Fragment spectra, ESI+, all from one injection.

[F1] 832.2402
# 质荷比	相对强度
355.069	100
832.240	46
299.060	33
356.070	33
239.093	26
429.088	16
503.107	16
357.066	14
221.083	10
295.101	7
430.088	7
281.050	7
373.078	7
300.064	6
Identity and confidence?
Reads as siloxane background ion. Retention time: 1128 s.

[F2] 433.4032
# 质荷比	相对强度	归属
155.106	100	C9H15O2+
141.091	48	C8H13O2+
109.101	22	C8H13+
137.096	19	C9H13O+
95.087	13	C7H11+
111.117	8	C8H15+
433.398	8	precursor
97.103	7	C7H13+
123.081	6	C8H11O+
156.111	6
125.133	4
142.094	4
95.051	3
415.255	3
What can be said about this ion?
Tentative composition C29H53O2+. Retention time: 1171 s.

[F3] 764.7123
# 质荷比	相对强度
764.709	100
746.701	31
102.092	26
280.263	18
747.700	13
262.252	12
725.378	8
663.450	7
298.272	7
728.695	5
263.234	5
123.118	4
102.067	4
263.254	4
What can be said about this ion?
Neutral losses: H2O to 746.701, 2 H2O to 728.695. Low-mass fragments fit 123.118 C9H15+. Formula: undetermined. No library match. Retention time: 1147 s.

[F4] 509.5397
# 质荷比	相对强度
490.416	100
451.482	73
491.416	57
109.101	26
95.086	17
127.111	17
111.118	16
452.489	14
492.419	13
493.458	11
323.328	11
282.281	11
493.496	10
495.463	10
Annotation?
Low-mass fragments fit 111.118 C8H15+. Formula: undetermined. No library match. Retention time: 1118 s.

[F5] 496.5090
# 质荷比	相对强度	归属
479.483	100	C32H63O2+
97.103	43
480.487	38
111.117	37	C8H15+
433.444	25	C30H57O+
125.132	24	C9H17+
496.507	23	precursor
139.148	22	C10H19+
477.398	16
95.086	15	C7H11+
167.179	13	C12H23+
83.089	12
85.104	12
209.222	12
Best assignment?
Tentative composition C32H66NO2+. Retention time: 1112 s.

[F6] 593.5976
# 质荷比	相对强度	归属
327.336	100	C20H43N2O+
593.597	88	precursor
310.312	82	C20H40NO+
309.325	54	C20H41N2+
328.338	22
311.311	12
409.384	9
191.176	4
193.157	3
410.385	3
167.070	3
177.164	3
149.059	2
329.341	2
Which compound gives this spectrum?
[M+H]+ of C38H76N2O2; probably CCCCCCCCCCCCCCCCCC(=O)NCCNC(=O)CCCCCCCCCCCCCCCCC or a near isomer. Likely class: Fatty Acyls. Retention time: 1177 s.
Possible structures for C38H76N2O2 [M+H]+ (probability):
  CCCCCCCCCCCCCCCCCC(=O)NCCNC(=O)CCCCCCCCCCCCCCCCC, p=0.73
  other, p=0.27

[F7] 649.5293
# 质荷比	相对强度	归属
409.387	100	C30H49+
191.179	56	C14H23+
601.488	43
109.103	41
201.160	35	C10H21N2O2+
215.176	34	C11H23N2O2+
271.241	33	C20H31+
95.085	32	C7H11+
81.073	31
410.386	31
119.085	30	C9H11+
205.199	28
149.133	23	C11H17+
123.117	22	C9H15+
Identity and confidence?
Tentative composition C42H69N2O3+. Another ion of the same compound would help confirm this. Retention time: 1170 s.

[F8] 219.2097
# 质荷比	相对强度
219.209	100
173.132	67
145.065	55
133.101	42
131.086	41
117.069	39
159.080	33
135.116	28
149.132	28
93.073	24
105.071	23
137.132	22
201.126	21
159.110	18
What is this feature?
Tentative composition C16H27+. This scan alone may not settle the call. Retention time: 1134 s.

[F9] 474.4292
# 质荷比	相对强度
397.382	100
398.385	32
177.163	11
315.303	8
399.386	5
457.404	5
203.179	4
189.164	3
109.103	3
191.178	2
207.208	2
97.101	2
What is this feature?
Ranked ion formulas (unconfirmed): C31H56NO2+ (86% of fragment height). If right, neutral C31H55NO2, [M+H]+. If C31H56NO2+: fragment formulas: 457.404 C31H53O2+, 397.382 C29H49+, 315.303 C23H39+, 177.163 C13H21+. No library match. Retention time: 1183 s.

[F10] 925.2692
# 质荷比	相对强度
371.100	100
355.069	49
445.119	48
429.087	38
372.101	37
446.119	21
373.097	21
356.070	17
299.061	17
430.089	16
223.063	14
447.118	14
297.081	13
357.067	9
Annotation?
Reads as siloxane background ion. Retention time: 1108 s.

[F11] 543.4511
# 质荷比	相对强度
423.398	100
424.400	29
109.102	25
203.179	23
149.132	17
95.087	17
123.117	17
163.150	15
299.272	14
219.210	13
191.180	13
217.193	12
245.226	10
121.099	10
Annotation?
Low-mass fragments fit 109.102 C8H13+, 95.087 C7H11+. Ranked ion formulas (unconfirmed): C34H59N2O3+ (95% of fragment height). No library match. Retention time: 1170 s.

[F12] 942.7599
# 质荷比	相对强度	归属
780.708	100	C48H94NO6+
762.698	83	C48H92NO5+
781.712	49
763.700	41
465.429	34	C30H57O3+
942.758	21	precursor
280.266	11	C18H34NO+
744.691	10	C48H90NO4+
466.430	9
782.713	9
764.700	7
262.252	6	C18H32N+
666.606	5	C41H80NO5+
745.689	5
Identity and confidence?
A weak lead: HexCer 48:2;O5, C54H103NO11, [M+H]+. Retention time: 1122 s.

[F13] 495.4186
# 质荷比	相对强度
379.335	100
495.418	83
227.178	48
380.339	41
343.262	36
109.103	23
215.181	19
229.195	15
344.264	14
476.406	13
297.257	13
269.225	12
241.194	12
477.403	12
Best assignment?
Ranked ion formulas (unconfirmed): C34H55O2+ (84% of fragment height); C29H55N2O4+ (85% of fragment height). If C34H55O2+: assigned ions: 477.403 C34H53O+, 379.335 C28H43+, 343.262 C23H35O2+, 297.257 C22H33+, 269.225 C20H29+, 241.194 C18H25+, 229.195 C17H25+, 227.178 C17H23+, 215.181 C16H23+, 109.103 C8H13+. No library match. Retention time: 1192 s.

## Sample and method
Instrument: Maxis II q-TOF
Preparation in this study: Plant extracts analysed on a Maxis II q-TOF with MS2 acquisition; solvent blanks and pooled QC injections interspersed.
Sample metadata: run type: pooled QC
Dataset: Various plant parts
Keywords: Euphorbia, LC-MS
